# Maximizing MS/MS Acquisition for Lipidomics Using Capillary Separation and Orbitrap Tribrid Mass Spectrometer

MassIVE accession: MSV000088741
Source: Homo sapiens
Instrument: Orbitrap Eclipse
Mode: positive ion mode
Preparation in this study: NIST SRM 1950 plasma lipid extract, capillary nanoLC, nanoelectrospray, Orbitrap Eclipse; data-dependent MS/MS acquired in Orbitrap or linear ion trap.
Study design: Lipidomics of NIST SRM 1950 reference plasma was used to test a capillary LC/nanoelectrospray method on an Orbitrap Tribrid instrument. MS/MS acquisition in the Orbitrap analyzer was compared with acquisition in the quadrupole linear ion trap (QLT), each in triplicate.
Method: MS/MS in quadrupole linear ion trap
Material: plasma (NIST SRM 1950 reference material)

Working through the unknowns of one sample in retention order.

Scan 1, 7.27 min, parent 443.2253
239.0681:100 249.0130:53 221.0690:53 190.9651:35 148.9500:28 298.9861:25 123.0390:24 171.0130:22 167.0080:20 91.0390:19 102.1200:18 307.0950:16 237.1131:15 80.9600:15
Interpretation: No formula scored well. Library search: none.

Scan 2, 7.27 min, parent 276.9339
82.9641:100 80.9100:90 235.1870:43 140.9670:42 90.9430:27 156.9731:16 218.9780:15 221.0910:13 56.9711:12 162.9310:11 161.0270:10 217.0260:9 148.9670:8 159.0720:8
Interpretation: Reads as inorganic or metal-containing ion. Confidence 0.65.

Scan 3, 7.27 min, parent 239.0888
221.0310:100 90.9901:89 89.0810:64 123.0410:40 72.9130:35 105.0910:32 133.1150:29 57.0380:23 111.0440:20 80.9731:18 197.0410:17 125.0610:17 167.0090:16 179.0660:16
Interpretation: Mass differences fit C3H6 to 197.0410, C2H4O2 to 179.0660. No formula scored well. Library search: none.

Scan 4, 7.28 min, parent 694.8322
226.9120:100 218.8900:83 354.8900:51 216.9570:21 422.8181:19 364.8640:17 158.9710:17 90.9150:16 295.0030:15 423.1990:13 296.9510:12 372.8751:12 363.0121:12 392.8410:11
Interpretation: Reads as inorganic or metal-containing ion. Confidence 0.65.

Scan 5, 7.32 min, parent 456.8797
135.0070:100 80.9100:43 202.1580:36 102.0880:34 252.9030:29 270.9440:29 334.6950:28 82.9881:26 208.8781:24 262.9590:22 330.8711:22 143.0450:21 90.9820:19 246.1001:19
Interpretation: Reads as inorganic or metal-containing ion. Confidence 0.65.

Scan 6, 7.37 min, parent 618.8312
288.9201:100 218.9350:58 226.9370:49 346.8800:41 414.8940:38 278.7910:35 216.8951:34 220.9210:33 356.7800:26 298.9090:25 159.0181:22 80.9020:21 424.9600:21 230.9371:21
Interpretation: Reads as inorganic or metal-containing ion. Confidence 0.65.

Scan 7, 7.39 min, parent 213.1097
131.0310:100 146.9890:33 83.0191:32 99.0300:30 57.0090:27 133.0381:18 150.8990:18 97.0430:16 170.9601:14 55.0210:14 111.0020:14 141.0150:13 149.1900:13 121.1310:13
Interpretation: No formula scored well. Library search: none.

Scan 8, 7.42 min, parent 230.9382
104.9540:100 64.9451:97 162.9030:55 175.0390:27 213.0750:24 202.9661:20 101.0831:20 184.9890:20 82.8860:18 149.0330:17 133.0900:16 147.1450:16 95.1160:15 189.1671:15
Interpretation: No formula scored well. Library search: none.

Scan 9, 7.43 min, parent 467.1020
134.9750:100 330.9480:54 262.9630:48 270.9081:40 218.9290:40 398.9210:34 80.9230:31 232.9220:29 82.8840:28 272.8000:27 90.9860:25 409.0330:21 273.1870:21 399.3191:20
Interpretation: Reads as inorganic or metal-containing ion. Confidence 0.65.

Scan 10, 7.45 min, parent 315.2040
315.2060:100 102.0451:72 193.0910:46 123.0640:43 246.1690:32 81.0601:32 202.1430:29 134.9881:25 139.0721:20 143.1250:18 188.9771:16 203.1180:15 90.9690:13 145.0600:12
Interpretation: No formula scored well. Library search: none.

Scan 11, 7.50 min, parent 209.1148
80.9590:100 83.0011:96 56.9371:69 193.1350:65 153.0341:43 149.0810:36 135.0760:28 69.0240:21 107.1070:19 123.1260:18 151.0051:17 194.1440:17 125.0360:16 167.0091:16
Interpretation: No formula scored well. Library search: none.

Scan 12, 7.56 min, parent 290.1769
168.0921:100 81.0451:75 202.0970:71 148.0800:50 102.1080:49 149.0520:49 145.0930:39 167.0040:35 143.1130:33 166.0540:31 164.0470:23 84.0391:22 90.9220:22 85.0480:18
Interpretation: No formula scored well. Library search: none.

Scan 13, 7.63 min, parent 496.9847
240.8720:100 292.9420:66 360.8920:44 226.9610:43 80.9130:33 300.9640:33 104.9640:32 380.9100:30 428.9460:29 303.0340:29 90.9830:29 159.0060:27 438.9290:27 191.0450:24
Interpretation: Reads as inorganic or metal-containing ion. Confidence 0.65.

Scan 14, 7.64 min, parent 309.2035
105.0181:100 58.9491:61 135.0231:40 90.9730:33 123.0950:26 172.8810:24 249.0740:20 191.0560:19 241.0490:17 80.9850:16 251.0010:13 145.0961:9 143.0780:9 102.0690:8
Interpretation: Tentative composition C16H30NaO4+.

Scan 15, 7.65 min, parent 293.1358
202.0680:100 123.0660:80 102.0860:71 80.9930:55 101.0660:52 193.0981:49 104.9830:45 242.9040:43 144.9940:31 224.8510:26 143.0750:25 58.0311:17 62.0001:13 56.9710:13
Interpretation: No formula scored well. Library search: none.

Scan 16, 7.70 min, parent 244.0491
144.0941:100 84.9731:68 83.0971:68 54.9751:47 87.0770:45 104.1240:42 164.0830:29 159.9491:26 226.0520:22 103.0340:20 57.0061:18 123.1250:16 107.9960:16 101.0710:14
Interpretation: Mass differences fit HPO3 to 164.0830. No formula scored well. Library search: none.

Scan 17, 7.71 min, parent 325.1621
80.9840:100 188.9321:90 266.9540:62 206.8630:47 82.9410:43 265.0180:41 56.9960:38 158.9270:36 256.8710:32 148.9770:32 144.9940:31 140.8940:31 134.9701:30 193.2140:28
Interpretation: No formula scored well. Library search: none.

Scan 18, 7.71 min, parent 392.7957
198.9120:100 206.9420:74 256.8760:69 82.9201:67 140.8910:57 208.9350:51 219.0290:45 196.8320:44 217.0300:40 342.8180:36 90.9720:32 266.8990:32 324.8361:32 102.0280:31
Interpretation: Reads as inorganic or metal-containing ion. Confidence 0.65.

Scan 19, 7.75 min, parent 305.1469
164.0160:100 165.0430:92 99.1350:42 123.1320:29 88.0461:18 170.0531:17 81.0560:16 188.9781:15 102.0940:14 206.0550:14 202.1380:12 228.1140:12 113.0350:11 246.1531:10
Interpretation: Ion formula C14H22N2NaO4+; adduct and structure open. A better scan would help confirm this. Some main peaks are unassigned, so the spectrum may be mixed.

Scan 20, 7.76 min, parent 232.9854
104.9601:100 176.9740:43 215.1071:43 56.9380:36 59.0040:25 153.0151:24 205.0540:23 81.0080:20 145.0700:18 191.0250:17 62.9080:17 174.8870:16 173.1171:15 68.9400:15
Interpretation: No formula scored well. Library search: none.

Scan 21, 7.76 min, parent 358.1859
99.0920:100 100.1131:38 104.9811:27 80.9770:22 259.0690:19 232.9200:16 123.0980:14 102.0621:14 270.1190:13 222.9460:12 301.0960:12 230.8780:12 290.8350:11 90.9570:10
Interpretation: Ion formula C17H28NO7+; adduct and structure open. A better scan would help confirm this. Some main peaks are unassigned, so the spectrum may be mixed.

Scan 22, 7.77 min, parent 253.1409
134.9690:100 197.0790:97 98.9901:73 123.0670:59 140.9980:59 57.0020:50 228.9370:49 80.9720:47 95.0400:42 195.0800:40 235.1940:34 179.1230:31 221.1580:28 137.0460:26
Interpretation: Tentative composition C12H22NaO4+.

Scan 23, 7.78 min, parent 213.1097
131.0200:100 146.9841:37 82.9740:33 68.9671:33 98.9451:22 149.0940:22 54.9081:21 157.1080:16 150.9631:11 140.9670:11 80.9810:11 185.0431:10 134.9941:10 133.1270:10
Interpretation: Mass differences fit CH2O2 + H2O to 149.0940. No formula scored well. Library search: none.

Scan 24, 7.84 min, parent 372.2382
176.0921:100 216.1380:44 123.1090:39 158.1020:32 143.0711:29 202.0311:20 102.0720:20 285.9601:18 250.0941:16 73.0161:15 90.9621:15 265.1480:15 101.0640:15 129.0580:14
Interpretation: Tentative composition C19H34NO6+.

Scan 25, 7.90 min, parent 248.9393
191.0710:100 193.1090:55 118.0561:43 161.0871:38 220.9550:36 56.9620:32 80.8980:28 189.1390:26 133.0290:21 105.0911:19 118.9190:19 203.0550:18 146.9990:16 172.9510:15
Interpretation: No formula scored well. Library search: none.

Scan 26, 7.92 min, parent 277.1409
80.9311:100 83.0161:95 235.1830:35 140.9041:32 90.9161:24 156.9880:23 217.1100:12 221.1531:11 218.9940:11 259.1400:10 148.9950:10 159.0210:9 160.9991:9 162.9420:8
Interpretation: Tentative composition C14H22NaO4+. This ion alone may not settle the call. Some main peaks are unassigned, so the spectrum may be mixed.

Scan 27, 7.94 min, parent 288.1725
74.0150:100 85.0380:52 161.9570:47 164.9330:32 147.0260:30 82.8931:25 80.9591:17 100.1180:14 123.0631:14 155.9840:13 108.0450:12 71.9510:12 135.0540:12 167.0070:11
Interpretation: No formula scored well. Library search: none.

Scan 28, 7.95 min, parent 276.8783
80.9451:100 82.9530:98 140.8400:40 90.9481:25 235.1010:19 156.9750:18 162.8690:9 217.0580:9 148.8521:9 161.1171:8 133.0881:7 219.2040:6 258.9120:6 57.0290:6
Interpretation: Reads as inorganic or metal-containing ion. Confidence 0.65.

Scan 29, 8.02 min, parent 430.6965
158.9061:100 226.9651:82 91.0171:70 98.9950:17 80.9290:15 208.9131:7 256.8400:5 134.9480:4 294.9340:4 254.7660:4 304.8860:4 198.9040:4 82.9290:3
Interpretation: Reads as inorganic or metal-containing ion. Confidence 0.65.
